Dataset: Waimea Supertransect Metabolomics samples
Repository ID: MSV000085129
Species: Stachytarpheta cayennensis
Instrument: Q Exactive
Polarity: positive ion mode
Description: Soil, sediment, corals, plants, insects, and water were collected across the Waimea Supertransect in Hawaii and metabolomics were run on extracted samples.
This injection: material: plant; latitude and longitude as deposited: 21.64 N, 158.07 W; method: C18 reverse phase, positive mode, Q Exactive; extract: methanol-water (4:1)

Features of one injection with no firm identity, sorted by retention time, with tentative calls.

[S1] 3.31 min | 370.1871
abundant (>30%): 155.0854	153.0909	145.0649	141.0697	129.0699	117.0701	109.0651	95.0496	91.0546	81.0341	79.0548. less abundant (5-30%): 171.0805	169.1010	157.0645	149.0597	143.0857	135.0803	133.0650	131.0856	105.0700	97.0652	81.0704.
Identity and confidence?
Ion formula probably C18H28NO7+. This scan alone may not settle the call. Estimated probability 0.63.
Peak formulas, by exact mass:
- 79.0548 C6H7+
- 81.0341 C5H5O+
- 81.0704 C6H9+
- 91.0546 C7H7+
- 95.0496 C6H7O+
- 97.0652 C6H9O+
- 105.0700 C8H9+
- 109.0651 C7H9O+
- 117.0701 C9H9+
- 129.0699 C10H9+
- 131.0856 C10H11+
- 133.0650 C9H9O+
- 135.0803 C9H11O+
- 141.0697 C11H9+
- 143.0857 C11H11+
- 145.0649 C10H9O+
- 149.0597 C9H9O2+
- 153.0909 C9H13O2+
- 155.0854 C12H11+
- 157.0645 C11H9O+
- 169.1010 C13H13+
- 171.0805 C12H11O+

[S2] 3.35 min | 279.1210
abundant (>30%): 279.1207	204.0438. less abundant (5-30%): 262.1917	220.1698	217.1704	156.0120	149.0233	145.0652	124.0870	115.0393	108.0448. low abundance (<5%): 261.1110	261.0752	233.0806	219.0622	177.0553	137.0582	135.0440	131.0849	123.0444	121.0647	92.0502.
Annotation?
Losses from the precursor: H2O to 261.1110, C2H6O to 233.0806. By mass alone: 131.0849 C10H11+, 124.0870 C6H10N3+, 123.0444 C7H7O2+, 115.0393 C5H7O3+, 108.0448 C6H6NO+, 92.0502 C6H6N+. No formula scored well. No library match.

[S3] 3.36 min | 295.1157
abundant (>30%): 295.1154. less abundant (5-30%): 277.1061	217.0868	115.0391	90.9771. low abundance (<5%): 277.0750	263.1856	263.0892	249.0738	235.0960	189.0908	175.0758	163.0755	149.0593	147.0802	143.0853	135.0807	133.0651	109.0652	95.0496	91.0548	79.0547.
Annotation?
Losses from the precursor: H2O to 277.1061, CH4O to 263.0892, C2H4O2 to 235.0960, C6H10O4 to 149.0593. By mass alone: 143.0853 C11H11+, 115.0391 C5H7O3+, 109.0652 C7H9O+, 95.0496 C6H7O+, 91.0548 C7H7+, 79.0547 C6H7+. Often a marker: 91.0548 (benzyl or tropylium); isomers are possible. No formula scored well. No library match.

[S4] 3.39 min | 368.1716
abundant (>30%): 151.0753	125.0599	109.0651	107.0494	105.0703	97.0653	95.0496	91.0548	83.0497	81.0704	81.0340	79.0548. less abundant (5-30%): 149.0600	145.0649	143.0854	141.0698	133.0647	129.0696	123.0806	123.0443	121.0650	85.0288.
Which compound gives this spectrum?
Ion C18H26NO7+, likely [M+NH4]+ of C18H22O7; structure open. This scan alone may not settle the call. Estimated probability 0.82.
Peak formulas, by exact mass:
- 79.0548 C6H7+
- 81.0340 C5H5O+
- 81.0704 C6H9+
- 83.0497 C5H7O+
- 85.0288 C4H5O2+
- 91.0548 C7H7+
- 95.0496 C6H7O+
- 97.0653 C6H9O+
- 105.0703 C8H9+
- 107.0494 C7H7O+
- 109.0651 C7H9O+
- 121.0650 C8H9O+
- 123.0443 C7H7O2+
- 123.0806 C8H11O+
- 125.0599 C7H9O2+
- 129.0696 C10H9+
- 133.0647 C9H9O+
- 141.0698 C11H9+
- 143.0854 C11H11+
- 145.0649 C10H9O+
- 149.0600 C9H9O2+
- 151.0753 C9H11O2+

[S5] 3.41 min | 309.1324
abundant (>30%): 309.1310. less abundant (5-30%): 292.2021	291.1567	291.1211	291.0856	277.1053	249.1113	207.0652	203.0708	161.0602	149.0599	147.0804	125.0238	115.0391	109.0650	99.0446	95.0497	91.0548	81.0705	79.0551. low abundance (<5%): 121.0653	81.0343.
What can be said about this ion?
Losses from the precursor: C2H4O2 to 249.1113, C6H10O5 to 147.0804. By mass alone: 125.0238 C6H5O3+, 121.0653 C8H9O+, 115.0391 C5H7O3+, 99.0446 C5H7O2+, 95.0497 C6H7O+, 91.0548 C7H7+, 81.0705 C6H9+, 81.0343 C5H5O+, 79.0551 C6H7+. Often a marker: 91.0548 (benzyl or tropylium); isomers are possible. No formula scored well. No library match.

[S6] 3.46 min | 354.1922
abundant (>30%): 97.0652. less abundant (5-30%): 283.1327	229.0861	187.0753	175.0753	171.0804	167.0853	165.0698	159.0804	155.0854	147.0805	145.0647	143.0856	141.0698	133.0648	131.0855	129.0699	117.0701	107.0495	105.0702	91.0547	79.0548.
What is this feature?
By mass alone: 155.0854 C12H11+, 143.0856 C11H11+, 141.0698 C11H9+, 131.0855 C10H11+, 129.0699 C10H9+, 117.0701 C9H9+, 107.0495 C7H7O+, 105.0702 C8H9+, 97.0652 C6H9O+, 91.0547 C7H7+, 79.0548 C6H7+. Often a marker: 91.0547 (benzyl or tropylium); isomers are possible. Ranked ion formulas (unconfirmed): C18H28NO6+, score 0.15. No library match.

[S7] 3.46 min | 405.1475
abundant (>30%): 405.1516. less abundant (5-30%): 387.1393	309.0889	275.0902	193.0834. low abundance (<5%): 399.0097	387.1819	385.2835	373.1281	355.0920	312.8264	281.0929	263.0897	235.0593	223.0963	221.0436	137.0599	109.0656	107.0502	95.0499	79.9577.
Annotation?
Losses from the precursor: H2O to 387.1393. By mass alone: 109.0656 C7H9O+, 107.0502 C7H7O+, 95.0499 C6H7O+. Ranked ion formulas (unconfirmed): C20H25N2O5S+, score 0.47. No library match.

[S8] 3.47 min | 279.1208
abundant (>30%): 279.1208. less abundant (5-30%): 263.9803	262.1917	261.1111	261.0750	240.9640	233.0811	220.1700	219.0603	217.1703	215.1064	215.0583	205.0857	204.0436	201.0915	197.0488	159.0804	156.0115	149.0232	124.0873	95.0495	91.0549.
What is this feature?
Losses from the precursor: H2O to 261.1111, CH2O2 + H2O to 215.1064. By mass alone: 95.0495 C6H7O+, 91.0549 C7H7+. Often a marker: 91.0549 (benzyl or tropylium); isomers are possible. No formula scored well. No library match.

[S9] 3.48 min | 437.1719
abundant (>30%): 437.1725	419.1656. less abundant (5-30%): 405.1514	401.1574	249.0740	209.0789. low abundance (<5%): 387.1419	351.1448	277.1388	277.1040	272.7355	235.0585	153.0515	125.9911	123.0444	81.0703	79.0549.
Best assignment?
By mass alone: 81.0703 C6H9+, 79.0549 C6H7+. No formula scored well. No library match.

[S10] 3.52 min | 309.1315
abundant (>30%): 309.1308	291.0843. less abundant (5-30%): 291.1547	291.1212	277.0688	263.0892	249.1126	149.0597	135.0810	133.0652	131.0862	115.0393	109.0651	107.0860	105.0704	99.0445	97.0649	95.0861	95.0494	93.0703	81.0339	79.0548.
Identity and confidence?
Losses from the precursor: H2O to 291.1212, C2H6O to 263.0892. By mass alone: 135.0810 C9H11O+, 131.0862 C10H11+, 115.0393 C5H7O3+, 107.0860 C8H11+, 105.0704 C8H9+, 99.0445 C5H7O2+, 95.0861 C7H11+, 95.0494 C6H7O+, 93.0703 C7H9+, 81.0339 C5H5O+, 79.0548 C6H7+. No formula scored well. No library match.

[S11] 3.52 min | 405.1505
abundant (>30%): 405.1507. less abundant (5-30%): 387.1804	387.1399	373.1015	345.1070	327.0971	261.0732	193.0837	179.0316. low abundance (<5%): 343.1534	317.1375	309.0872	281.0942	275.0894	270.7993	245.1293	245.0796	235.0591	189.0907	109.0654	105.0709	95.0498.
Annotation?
Ion formula probably C19H26NaO8+. Another ion of the same compound would help confirm this. Estimated probability 0.84.
Peak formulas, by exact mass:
- 95.0498 C6H7O+
- 105.0709 C8H9+
- 109.0654 C7H9O+
- 179.0316 C7H8NaO4+
- 189.0907 C12H13O2+
- 193.0837 C9H14NaO3+
- 235.0591 C10H12NaO5+
- 245.0796 C12H14NaO4+
- 261.0732 C12H14NaO5+
- 275.0894 C13H16NaO5+
- 343.1534 C18H24NaO5+ loss of CH2O3
- 387.1399 C19H24NaO7+ loss of H2O
- 405.1507 C19H26NaO8+ precursor

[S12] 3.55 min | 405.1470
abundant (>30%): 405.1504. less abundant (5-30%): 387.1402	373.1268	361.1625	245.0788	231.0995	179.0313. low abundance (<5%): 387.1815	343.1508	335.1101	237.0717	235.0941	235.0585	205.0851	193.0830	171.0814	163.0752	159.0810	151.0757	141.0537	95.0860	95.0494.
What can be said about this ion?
By mass alone: 95.0860 C7H11+, 95.0494 C6H7O+. No formula scored well. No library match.

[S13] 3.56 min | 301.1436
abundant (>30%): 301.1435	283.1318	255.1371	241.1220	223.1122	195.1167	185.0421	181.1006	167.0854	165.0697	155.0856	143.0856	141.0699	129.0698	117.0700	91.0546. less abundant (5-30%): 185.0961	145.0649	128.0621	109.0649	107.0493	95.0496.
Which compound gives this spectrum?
Ion formula C18H21O4+; adduct and structure open. Estimated probability 1.00.
Peak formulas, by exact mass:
- 91.0546 C7H7+
- 95.0496 C6H7O+
- 107.0493 C7H7O+
- 109.0649 C7H9O+
- 117.0700 C9H9+
- 128.0621 C10H8+•
- 129.0698 C10H9+
- 141.0699 C11H9+
- 143.0856 C11H11+
- 145.0649 C10H9O+
- 155.0856 C12H11+
- 165.0697 C13H9+
- 167.0854 C13H11+
- 181.1006 C14H13+
- 185.0961 C13H13O+
- 195.1167 C15H15+
- 223.1122 C16H15O+ loss of C2H6O3
- 241.1220 C16H17O2+ loss of C2H4O2
- 255.1371 C17H19O2+ loss of CH2O2
- 283.1318 C18H19O3+ loss of H2O
- 301.1435 C18H21O4+ precursor

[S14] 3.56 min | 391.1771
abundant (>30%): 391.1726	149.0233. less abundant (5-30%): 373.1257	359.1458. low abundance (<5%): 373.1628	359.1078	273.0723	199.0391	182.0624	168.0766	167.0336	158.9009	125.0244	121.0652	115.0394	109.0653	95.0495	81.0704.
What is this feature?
Ranked ion formulas (unconfirmed): C19H24FN4O4+, score 0.09. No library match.

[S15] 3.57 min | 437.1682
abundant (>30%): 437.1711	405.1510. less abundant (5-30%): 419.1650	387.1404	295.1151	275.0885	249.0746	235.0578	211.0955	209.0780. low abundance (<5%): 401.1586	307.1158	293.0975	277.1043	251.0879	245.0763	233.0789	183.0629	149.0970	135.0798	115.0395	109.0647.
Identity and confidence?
By mass alone: 149.0970 C10H13O+, 115.0395 C5H7O3+. No formula scored well. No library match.

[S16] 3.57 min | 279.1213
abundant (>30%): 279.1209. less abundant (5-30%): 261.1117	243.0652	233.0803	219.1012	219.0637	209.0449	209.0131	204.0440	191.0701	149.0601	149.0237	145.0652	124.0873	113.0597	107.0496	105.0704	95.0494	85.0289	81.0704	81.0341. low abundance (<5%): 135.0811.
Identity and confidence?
Losses from the precursor: H2O to 261.1117, C2H6O to 233.0803, C2H4O2 to 219.1012. By mass alone: 135.0811 C9H11O+, 107.0496 C7H7O+, 105.0704 C8H9+, 85.0289 C4H5O2+, 81.0704 C6H9+, 81.0341 C5H5O+. No formula scored well. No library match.

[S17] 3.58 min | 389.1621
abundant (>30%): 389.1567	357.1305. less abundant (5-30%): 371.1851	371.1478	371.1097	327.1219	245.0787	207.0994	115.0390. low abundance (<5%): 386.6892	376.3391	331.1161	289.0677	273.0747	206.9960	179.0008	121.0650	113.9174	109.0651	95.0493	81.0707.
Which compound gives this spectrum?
By mass alone: 115.0390 C5H7O3+, 109.0651 C7H9O+, 81.0707 C6H9+. No formula scored well. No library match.

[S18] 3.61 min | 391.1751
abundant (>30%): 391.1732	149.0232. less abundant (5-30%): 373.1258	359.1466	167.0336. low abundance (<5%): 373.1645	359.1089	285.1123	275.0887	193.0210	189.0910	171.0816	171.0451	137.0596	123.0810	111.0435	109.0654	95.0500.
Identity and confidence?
Ion formula probably C21H27O7+. Another ion of the same compound would help confirm this. Estimated probability 0.86.
Peak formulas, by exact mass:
- 149.0232 C8H5O3+
- 167.0336 C8H7O4+
- 391.1732 C21H27O7+ precursor

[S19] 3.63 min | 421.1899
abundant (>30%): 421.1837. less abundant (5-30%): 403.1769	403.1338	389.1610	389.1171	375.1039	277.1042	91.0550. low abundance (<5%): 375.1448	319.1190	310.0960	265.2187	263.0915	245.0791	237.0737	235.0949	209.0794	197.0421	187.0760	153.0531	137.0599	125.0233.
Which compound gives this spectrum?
By mass alone: 91.0550 C7H7+. Often a marker: 91.0550 (benzyl or tropylium); isomers are possible. No formula scored well. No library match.

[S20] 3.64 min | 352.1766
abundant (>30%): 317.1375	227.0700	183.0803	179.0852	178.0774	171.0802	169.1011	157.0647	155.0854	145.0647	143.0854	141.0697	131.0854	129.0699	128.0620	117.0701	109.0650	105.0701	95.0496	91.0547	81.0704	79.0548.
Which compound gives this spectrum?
Ion formula probably C18H26NO6+. The call may need more than this one scan. Estimated probability 0.51.
Peak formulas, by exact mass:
- 79.0548 C6H7+
- 81.0704 C6H9+
- 91.0547 C7H7+
- 95.0496 C6H7O+
- 105.0701 C8H9+
- 109.0650 C7H9O+
- 117.0701 C9H9+
- 128.0620 C10H8+•
- 129.0699 C10H9+
- 131.0854 C10H11+
- 141.0697 C11H9+
- 143.0854 C11H11+
- 145.0647 C10H9O+
- 155.0854 C12H11+
- 157.0647 C11H9O+
- 169.1011 C13H13+
- 171.0802 C12H11O+
- 178.0774 C14H10+•
- 179.0852 C14H11+
- 183.0803 C13H11O+
- 317.1375 C18H21O5+ loss of H2O + NH3

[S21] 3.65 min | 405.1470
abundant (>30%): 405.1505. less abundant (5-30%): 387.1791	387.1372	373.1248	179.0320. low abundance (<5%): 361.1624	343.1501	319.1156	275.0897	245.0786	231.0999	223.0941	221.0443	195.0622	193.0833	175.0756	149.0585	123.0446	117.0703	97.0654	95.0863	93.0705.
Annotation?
Losses from the precursor: H2O to 387.1372. By mass alone: 123.0446 C7H7O2+, 117.0703 C9H9+, 97.0654 C6H9O+, 95.0863 C7H11+, 93.0705 C7H9+. No formula scored well. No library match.

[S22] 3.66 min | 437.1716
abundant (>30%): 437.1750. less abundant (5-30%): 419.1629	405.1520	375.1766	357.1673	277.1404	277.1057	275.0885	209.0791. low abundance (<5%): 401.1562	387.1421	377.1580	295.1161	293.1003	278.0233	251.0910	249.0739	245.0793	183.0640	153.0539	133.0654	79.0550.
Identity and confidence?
Losses from the precursor: H2O to 419.1629. By mass alone: 79.0550 C6H7+. No formula scored well. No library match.
